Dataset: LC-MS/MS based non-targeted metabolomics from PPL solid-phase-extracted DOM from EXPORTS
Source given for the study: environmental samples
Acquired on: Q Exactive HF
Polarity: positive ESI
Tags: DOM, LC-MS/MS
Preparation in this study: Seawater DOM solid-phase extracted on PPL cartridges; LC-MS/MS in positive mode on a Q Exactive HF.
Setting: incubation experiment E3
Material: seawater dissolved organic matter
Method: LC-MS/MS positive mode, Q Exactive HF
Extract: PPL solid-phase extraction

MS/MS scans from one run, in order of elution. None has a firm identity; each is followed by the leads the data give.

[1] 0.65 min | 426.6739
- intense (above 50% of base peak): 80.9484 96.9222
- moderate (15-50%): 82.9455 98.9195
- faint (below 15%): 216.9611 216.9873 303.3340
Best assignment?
Reads as inorganic or metal-containing ion. Confidence 0.80.

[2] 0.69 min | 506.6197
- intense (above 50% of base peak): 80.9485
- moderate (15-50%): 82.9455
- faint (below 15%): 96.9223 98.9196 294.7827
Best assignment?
Reads as inorganic or metal-containing ion. Confidence 0.80.

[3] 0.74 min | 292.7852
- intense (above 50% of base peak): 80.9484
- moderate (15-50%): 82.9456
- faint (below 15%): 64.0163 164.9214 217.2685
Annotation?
Reads as inorganic or metal-containing ion. Confidence 0.80.
